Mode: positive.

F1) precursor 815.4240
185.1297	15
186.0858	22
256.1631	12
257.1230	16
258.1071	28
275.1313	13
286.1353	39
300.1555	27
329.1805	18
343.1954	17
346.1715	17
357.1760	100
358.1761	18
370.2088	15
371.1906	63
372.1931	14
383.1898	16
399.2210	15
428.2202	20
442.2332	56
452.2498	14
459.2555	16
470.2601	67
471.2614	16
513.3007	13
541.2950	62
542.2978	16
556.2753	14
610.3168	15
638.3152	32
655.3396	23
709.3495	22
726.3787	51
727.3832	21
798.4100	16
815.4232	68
Best ion formula, uncertain: C34H59N10O13+. Confidence 0.69. Observed at 191 s.
Annotated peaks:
815.4232 C34H59N10O13+ precursor
726.3787 C31H52N9O11+

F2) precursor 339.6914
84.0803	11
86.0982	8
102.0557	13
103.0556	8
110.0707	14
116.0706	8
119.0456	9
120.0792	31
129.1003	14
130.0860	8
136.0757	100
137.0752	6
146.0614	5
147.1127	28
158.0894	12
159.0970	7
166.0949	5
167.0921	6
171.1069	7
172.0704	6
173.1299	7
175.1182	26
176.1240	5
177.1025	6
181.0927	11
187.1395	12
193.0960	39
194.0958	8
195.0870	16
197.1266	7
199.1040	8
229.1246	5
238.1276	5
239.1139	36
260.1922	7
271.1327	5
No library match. No formula scored well. Low-mass fragments fit 116.0706 C5H10NO2+, 102.0557 C4H8NO2+, 84.0803 C5H10N+. Observed at 186 s.

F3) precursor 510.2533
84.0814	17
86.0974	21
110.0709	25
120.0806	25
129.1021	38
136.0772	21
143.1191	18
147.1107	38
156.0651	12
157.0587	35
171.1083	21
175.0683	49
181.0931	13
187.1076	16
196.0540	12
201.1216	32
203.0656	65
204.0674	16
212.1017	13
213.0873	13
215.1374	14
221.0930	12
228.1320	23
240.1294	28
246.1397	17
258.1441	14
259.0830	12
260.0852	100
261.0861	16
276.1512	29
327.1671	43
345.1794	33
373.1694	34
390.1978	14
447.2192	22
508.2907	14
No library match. No formula scored well. Low-mass fragments fit 86.0974 C5H12N+, 84.0814 C5H10N+. Possible markers: 86.0974 (leucine or isoleucine immonium), 84.0814 (lysine or pipecolate immonium). Observed at 187 s.

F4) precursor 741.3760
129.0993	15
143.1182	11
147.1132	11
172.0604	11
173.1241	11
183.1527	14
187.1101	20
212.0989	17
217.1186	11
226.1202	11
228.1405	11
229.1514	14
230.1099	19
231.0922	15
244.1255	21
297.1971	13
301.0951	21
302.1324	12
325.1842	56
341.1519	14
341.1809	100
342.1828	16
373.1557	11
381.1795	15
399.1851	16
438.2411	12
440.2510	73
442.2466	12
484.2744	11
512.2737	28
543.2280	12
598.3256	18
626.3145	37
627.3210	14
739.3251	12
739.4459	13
Best ion formula, uncertain: C32H53N8O12+. This scan alone may not settle the call. Confidence 0.69. Observed at 188 s.
Annotated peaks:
543.2280 C23H35N4O11+
244.1255 C5H18N5O6+
147.1132 C6H15N2O2+
143.1182 C7H15N2O+

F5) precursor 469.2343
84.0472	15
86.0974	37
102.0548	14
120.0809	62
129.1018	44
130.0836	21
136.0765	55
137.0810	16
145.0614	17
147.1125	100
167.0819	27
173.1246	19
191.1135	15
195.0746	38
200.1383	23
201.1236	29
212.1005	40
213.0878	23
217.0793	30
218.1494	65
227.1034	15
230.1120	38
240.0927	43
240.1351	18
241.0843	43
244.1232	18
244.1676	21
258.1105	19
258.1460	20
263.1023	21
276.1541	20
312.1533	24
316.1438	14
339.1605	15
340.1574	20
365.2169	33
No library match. No formula scored well. Low-mass fragments fit 136.0765 C8H10NO+, 102.0548 C4H8NO2+, 86.0974 C5H12N+. Possible markers: 136.0765 (tyrosine immonium), 86.0974 (leucine or isoleucine immonium). Observed at 187 s.

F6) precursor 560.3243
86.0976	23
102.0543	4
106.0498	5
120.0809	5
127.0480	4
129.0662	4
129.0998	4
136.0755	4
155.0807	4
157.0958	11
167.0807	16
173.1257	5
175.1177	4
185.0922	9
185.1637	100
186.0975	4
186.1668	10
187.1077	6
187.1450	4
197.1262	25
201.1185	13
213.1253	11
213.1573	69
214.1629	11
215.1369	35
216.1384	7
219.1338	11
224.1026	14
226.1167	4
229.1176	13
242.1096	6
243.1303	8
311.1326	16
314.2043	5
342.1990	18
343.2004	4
Best ion formula, uncertain: C25H46N5O9+. The call may need more than this one scan. Confidence 0.66. Observed at 196 s.
Annotated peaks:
243.1303 C6H19N4O6+
242.1096 C5H16N5O6+
229.1176 C10H17N2O4+
226.1167 C10H16N3O3+
224.1026 C10H14N3O3+
219.1338 C9H19N2O4+
197.1262 C8H15N5O+•
187.1077 C8H15N2O3+
185.1637 C10H21N2O+
185.0922 C8H13N2O3+
175.1177 C6H15N4O2+
167.0807 C8H11N2O2+
157.0958 C7H13N2O2+
129.0662 C5H9N2O2+
106.0498 C3H8NO3+
102.0543 C4H8NO2+

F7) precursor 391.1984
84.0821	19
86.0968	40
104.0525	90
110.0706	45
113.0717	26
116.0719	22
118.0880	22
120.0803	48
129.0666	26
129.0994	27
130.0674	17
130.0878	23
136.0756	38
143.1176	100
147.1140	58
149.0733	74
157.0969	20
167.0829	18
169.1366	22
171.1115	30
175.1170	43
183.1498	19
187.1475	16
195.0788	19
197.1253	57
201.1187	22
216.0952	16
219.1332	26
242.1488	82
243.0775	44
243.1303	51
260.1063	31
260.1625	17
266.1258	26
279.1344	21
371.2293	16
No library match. No formula scored well. Low-mass fragments fit 113.0717 C5H9N2O+, 86.0968 C5H12N+. Possible markers: 86.0968 (leucine or isoleucine immonium). Observed at 194 s.

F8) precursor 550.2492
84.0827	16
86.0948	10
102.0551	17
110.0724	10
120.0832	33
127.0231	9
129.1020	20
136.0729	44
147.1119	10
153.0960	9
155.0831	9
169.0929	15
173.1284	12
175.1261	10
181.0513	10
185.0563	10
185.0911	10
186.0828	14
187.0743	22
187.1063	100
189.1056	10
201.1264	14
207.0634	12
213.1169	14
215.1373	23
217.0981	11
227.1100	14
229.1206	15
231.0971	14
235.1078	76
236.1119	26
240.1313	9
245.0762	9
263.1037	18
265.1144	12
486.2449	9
Ion C25H36N5O9+, likely [M+H]+ of C25H35N5O9; structure open. Likely class: Polypeptides. This scan alone may not settle the call. Confidence 0.90. Observed at 184 s.
Ranked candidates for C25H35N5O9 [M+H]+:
CC(NC(=O)C1CCCN1C(=O)C(NC(=O)C(Cc1ccccc1)NC(=O)C(N)CC(=O)O)C(C)O)C(=O)O (in silico), p=17%
not listed, p=83%
Annotated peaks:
265.1144 C8H17N4O6+
263.1037 C13H15N2O4+
245.0762 C9H13N2O6+
235.1078 C12H15N2O3+
231.0971 C9H15N2O5+
217.0981 C12H13N2O2+
201.1264 C14H17O+
187.1063 C8H15N2O3+
187.0743 C12H11O2+
185.0911 C8H13N2O3+
185.0563 C7H9N2O4+
173.1284 C8H17N2O2+
147.1119 C6H15N2O2+
129.1020 C6H13N2O+
127.0231 C2H7O6+
102.0551 C4H8NO2+

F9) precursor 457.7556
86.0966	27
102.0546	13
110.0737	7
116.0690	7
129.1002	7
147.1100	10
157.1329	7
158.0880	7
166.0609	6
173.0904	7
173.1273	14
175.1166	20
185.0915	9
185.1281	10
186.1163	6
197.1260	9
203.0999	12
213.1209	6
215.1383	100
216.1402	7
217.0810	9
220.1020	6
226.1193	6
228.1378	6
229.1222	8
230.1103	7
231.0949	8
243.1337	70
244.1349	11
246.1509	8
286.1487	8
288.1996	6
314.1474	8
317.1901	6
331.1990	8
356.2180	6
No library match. No formula scored well. Low-mass fragments fit 102.0546 C4H8NO2+, 86.0966 C5H12N+. Possible markers: 86.0966 (leucine or isoleucine immonium). Observed at 188 s.

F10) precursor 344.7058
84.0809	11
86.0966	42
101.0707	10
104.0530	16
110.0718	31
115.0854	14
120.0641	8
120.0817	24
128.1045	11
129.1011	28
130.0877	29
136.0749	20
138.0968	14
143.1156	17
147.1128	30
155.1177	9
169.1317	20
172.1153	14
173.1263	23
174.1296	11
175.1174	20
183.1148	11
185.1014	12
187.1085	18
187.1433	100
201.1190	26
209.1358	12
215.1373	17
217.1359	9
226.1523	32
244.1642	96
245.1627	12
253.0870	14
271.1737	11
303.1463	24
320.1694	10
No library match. No formula scored well. Low-mass fragments fit 120.0641 C4H10NO3+, 115.0854 C5H11N2O+, 101.0707 C4H9N2O+, 86.0966 C5H12N+, 84.0809 C5H10N+. Possible markers: 86.0966 (leucine or isoleucine immonium). Observed at 191 s.

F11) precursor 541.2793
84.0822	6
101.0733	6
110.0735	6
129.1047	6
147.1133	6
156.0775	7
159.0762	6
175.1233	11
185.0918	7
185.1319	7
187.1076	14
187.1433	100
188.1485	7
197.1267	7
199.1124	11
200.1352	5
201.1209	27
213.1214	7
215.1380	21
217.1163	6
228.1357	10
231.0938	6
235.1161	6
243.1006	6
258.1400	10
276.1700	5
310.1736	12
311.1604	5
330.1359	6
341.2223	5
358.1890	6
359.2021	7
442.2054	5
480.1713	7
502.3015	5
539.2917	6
Best ion formula, uncertain: C27H37N6O6+. The call may need more than this one scan. Confidence 0.54. Observed at 194 s.
Annotated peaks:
442.2054 C22H28N5O5+
341.2223 C21H29N2O2+
276.1700 C15H22N3O2+
258.1400 C6H20N5O6+
243.1006 C15H15O3+
215.1380 C10H19N2O3+
199.1124 C14H15O+
187.1433 C9H19N2O2+
187.1076 C8H15N2O3+
185.1319 C14H17+
185.0918 C8H13N2O3+
175.1233 C11H15N2+
159.0762 C6H11N2O3+
147.1133 C6H15N2O2+

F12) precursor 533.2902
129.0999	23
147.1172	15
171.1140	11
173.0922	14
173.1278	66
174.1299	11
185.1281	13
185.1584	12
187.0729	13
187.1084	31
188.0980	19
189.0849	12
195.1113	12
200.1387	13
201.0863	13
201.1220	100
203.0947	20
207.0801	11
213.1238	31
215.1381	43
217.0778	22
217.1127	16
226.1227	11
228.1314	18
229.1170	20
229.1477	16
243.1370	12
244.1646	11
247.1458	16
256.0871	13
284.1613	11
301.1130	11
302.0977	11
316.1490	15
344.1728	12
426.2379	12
Ion C22H41N6O9+, likely [M+H]+ of C22H40N6O9; structure open. This scan alone may not settle the call. Confidence 0.70. Observed at 189 s.
Annotated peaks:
344.1728 C19H24N2O4+•
316.1490 C13H22N3O6+
302.0977 C11H16N3O7+
301.1130 C11H17N4O6+
244.1646 C11H22N3O3+
243.1370 C16H19O2+
229.1170 C10H17N2O4+
228.1314 C5H18N5O5+
226.1227 C15H16NO+
215.1381 C10H19N2O3+
213.1238 C10H17N2O3+
207.0801 C15H11O+
203.0947 C12H13NO2+•
201.1220 C9H17N2O3+
200.1387 C9H18N3O2+
195.1113 C10H15N2O2+
187.1084 C8H15N2O3+
187.0729 C8H7N6+
185.1281 C9H17N2O2+
173.1278 C8H17N2O2+
173.0922 C7H13N2O3+
147.1172 C11H15+

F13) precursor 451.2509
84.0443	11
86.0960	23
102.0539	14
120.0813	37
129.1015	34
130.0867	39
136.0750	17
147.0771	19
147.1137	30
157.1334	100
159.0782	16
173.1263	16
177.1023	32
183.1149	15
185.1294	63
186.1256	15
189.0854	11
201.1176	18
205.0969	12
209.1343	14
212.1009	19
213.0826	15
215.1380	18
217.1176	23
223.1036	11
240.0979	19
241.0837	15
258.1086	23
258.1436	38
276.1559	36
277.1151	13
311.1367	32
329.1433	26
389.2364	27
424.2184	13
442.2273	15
Best ion formula, uncertain: C20H36N4NaO6+. Another ion of the same compound would help confirm this. Confidence 0.58. Observed at 190 s.
Annotated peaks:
217.1176 C9H17N2O4+
215.1380 C10H19N2O3+
186.1256 C11H17NNa+
177.1023 C10H13N2O+
159.0782 C9H12NaO+
157.1334 C8H17N2O+
136.0750 C8H10NO+
130.0867 C6H12NO2+
129.1015 C6H13N2O+
102.0539 C4H8NO2+
86.0960 C5H12N+
84.0443 C4H6NO+

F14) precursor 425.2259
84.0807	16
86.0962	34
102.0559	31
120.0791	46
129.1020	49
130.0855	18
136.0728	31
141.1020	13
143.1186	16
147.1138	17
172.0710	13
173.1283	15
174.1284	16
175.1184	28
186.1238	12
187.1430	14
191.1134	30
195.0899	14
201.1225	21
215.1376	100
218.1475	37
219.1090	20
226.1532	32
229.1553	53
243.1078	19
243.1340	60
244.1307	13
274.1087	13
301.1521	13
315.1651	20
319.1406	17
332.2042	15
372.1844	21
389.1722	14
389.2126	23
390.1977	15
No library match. No formula scored well. Low-mass fragments fit 174.1284 C12H16N+, 143.1186 C7H15N2O+, 102.0559 C4H8NO2+, 86.0962 C5H12N+, 84.0807 C5H10N+. Possible markers: 86.0962 (leucine or isoleucine immonium), 84.0807 (lysine or pipecolate immonium). Observed at 190 s.

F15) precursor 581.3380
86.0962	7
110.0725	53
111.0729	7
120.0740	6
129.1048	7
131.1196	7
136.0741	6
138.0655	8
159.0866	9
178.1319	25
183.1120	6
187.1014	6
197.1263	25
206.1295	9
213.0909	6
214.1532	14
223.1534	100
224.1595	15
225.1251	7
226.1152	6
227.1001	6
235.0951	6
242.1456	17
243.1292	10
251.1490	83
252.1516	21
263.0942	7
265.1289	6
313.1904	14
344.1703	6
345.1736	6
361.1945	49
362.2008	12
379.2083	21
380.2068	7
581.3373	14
Ion C26H45N8O7+, likely [M+H]+ of C26H44N8O7; structure open. Likely class: Polypeptides. Confidence 0.89. Observed at 194 s.
Ranked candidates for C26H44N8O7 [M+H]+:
CC(C)CC(NC(=O)C(N)Cc1cnc[nH]1)C(=O)NC(CCC(N)=O)C(=O)NC(CC(C)C)C(=O)NC(C)C(=O)O (in silico), p=8%
CC(C)CC(N)C(=O)NC(Cc1cnc[nH]1)C(=O)NC(CCC(N)=O)C(=O)NC(CC(C)C)C(=O)NC(C)C(=O)O (in silico), p=4%
not listed, p=88%
Annotated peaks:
581.3373 C26H45N8O7+ precursor
380.2068 C20H30NO6+
345.1736 C14H25N4O6+
313.1904 C19H25N2O2+
242.1456 C6H20N5O5+
226.1152 C5H16N5O5+
213.0909 C14H13O2+
183.1120 C9H15N2O2+
159.0866 C5H11N4O2+
138.0655 C6H8N3O+
86.0962 C5H12N+

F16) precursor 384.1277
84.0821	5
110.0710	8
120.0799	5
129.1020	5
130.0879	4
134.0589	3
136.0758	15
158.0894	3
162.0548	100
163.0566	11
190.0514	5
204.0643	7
Best ion formula, uncertain: C17H22NO9+. Confidence 0.73. Observed at 192 s.
Annotated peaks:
204.0643 C11H10NO3+
162.0548 C9H8NO2+
136.0758 C8H10NO+

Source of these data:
Species: Mus musculus
Instrument: maXis
This injection: material: ileum; extract: methanol-water (7:3); treatment: gavage of Tyrosocholic acid; method: C18 reverse phase, ESI positive, maXis Impact HD; health: healthy; background: antibiotic treated (ampicillin, vancomycin, neomycin, metronidazole)
Dataset: Antibiotic Mice All Tissue
Accession: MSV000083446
